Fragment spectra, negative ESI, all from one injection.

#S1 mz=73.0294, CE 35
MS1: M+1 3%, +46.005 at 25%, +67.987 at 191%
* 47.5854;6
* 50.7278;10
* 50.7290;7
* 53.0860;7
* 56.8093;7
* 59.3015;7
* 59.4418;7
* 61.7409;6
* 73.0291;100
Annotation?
Composition C3H5O2-; not identified further. A better scan would help confirm this. Elutes at 5.8 min.

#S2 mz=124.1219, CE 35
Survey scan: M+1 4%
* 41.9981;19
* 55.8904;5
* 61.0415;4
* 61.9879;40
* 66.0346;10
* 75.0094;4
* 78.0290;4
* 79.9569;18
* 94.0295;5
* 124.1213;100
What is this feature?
Unassigned. Elutes at 5.8 min.

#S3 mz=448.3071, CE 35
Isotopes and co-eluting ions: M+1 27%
* 74.0243;100 (C2H4NO2-)
* 448.3062;31 (precursor)
Annotation?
[M-H]- of C26H43NO5; probably Glycoursodeoxycholic acid, CC(CCC(=O)NCC(=O)O)C1CCC2C3C(O)CC4CC(O)CCC4(C)C3CCC12C or a near isomer. Confidence 0.84. Elutes at 5.9 min.
Ranked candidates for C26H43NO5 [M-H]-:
0.30 glycodeoxycholic acid, CC(CCC(=O)NCC(=O)O)C1CCC2C3CCC4CC(O)CCC4(C)C3CC(O)C12C
0.17 Glycoursodeoxycholic acid, CC(CCC(=O)NCC(=O)O)C1CCC2C3C(O)CC4CC(O)CCC4(C)C3CCC12C
0.15 Glycohyodeoxycholic acid, CC(CCC(=O)NCC(=O)O)C1CCC2C3CC(O)C4CC(O)CCC4(C)C3CCC12C
0.38 not listed

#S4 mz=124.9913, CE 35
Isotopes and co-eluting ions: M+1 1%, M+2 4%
* 79.9569;100
* 94.9804;23 (CH3O3S- (loss of CH2O))
* 106.9803;5 (C2H3O3S- (loss of H2O))
* 124.9908;28 (precursor)
Best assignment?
[M-H]- of C2H6O4S, probably Isethionic acid, O=S(=O)(O)CCO. Class: Organic sulfonic acids and derivatives. Confidence 0.89. Elutes at 5.9 min.
Ranked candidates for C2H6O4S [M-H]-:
0.89 Isethionic acid, O=S(=O)(O)CCO
0.11 not listed

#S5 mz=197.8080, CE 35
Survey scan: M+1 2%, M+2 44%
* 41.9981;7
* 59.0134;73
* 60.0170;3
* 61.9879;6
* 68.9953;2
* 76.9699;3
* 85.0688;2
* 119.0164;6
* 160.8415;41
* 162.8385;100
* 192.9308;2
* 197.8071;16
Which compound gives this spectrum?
Reads as inorganic or metal-containing ion. Confidence 0.80. Elutes at 5.9 min.

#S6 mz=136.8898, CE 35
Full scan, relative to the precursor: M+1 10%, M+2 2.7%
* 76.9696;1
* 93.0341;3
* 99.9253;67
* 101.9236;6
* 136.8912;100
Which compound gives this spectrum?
Reads as inorganic or metal-containing ion. Confidence 0.80. Elutes at 5.9 min.

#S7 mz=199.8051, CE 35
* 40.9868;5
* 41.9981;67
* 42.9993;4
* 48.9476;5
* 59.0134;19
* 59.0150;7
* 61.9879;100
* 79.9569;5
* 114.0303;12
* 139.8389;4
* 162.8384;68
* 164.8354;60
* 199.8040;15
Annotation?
Reads as inorganic or metal-containing ion. Confidence 0.80. Elutes at 5.9 min.

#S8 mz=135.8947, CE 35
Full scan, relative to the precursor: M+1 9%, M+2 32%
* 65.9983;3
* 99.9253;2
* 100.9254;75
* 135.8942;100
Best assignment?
Reads as inorganic or metal-containing ion. Confidence 0.80. Elutes at 5.9 min.

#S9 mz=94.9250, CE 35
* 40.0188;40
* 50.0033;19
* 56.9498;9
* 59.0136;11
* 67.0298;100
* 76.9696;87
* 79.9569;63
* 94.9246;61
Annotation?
Reads as inorganic or metal-containing ion. Confidence 0.80. Elutes at 5.9 min.

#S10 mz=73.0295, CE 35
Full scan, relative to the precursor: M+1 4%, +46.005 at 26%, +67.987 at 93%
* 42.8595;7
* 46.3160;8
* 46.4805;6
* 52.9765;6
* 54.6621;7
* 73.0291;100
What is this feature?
Composition C3H5O2-; not identified further. A better scan would help confirm this. Elutes at 5.9 min.

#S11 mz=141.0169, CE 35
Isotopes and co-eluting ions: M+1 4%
* 59.0134;100 (C2H3O2- (loss of C2H3NaO2))
Best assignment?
Composition C4H6NaO4-; not identified further. Another ion of the same compound would help confirm this. Confidence 0.91. Elutes at 5.9 min.

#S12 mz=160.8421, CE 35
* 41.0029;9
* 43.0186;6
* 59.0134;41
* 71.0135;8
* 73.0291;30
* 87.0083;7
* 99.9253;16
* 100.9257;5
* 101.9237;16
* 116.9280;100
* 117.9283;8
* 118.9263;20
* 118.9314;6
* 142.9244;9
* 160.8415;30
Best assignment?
Unknown. Elutes at 5.9 min.

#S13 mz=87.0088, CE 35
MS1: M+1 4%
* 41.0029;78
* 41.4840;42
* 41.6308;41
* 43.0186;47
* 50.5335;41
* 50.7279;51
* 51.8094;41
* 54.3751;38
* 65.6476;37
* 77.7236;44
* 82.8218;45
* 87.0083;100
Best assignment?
Composition C3H3O3-; not identified further. Some main peaks are unassigned, so the spectrum may be mixed. Elutes at 6.0 min.

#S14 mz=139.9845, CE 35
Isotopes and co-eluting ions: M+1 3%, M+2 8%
* 76.0223;8 (C2H6NS- (loss of O2S))
* 95.9340;100
* 96.9418;4
* 134.8319;3
* 139.9838;25 (precursor)
What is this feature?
[M-H]- of C2H7NO2S2; best candidate, uncertain: [hydroxysulfonothioyl(methyl)amino]methane, CN(C)S(=O)(O)=S. Confidence 0.51. Elutes at 6.0 min.
Ranked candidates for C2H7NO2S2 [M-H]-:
0.51 [hydroxysulfonothioyl(methyl)amino]methane, CN(C)S(=O)(O)=S
0.12 Thiotaurine, NCCS(=O)(O)=S
0.04 (hydroxysulfonothioylamino)ethane, CCNS(=O)(O)=S
0.33 not listed

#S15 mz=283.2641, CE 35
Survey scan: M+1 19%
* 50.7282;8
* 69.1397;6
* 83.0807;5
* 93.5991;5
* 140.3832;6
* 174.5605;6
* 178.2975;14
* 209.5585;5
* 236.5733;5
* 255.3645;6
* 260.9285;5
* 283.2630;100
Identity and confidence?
Ion formula probably C18H35O2-. A better scan would help confirm this. Elutes at 6.0 min.

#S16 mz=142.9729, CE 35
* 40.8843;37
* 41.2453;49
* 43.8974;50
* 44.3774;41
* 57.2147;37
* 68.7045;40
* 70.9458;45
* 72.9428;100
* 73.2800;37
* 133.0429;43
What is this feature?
Reads as inorganic or metal-containing ion. A better scan would help confirm this. Confidence 0.77. Elutes at 6.0 min.

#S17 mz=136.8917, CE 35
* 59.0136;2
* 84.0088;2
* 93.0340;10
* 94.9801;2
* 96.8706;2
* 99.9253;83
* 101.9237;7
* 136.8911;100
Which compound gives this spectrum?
Reads as inorganic or metal-containing ion. Confidence 0.80. Elutes at 6.0 min.

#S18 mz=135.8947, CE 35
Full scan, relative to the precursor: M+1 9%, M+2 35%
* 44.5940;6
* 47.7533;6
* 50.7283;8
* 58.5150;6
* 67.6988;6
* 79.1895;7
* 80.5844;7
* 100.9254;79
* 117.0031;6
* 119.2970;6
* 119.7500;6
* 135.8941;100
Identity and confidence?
Reads as inorganic or metal-containing ion. A better scan would help confirm this. Confidence 0.78. Elutes at 6.0 min.

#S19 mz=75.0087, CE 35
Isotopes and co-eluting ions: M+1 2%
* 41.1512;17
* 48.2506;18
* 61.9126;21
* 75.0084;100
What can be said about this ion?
Composition C2H3O3-; not identified further. A better scan would help confirm this. Elutes at 6.0 min.

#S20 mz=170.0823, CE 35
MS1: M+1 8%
* 41.9982;100 (CNO-)
* 66.0673;49
* 126.0921;38 (C7H12NO- (loss of CO2))
* 134.8648;57
* 170.0816;54 (precursor)
Annotation?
Ion C8H12NO3-, likely [M-H]- of C8H13NO3; structure open. Confidence 0.78. Elutes at 6.0 min.
Ranked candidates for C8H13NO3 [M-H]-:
0.15 2-hexenoylglycine, CCCC=CC(=O)C(N)C(=O)O
0.04 2-oxo-4-propylpyrrolidine-3-carboxylic acid, CCCC1CNC(=O)C1C(=O)O
0.04 2-oxo-4-propan-2-ylpyrrolidine-3-carboxylic acid, CC(C)C1CNC(=O)C1C(=O)O
0.77 not listed

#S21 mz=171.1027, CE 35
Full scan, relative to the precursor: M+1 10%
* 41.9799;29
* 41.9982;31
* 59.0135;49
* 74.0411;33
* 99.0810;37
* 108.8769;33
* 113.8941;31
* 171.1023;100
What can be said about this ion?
Ion formula probably C9H15O3-. Elutes at 6.0 min.

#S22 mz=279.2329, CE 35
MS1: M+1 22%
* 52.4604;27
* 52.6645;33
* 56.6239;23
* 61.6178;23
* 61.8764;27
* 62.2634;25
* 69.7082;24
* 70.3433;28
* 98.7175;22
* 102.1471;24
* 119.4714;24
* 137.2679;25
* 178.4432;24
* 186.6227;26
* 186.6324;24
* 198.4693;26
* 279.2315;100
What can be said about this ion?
Ion formula probably C18H31O2-. A better scan would help confirm this. Some main peaks are unassigned, so the spectrum may be mixed. Elutes at 6.0 min.

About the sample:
Source: Homo sapiens
Instrument: Thermo Orbitrap Fusion Lumos Tribrid
Run details: method: HILIC negative; treatment: CD19 CAR T cell therapy; material: bone marrow serum; clinical group: leukemia, long-term responder to CD19 CAR T therapy; time: day 28 after CAR T infusion; sample source: Bone marrow serum
Project: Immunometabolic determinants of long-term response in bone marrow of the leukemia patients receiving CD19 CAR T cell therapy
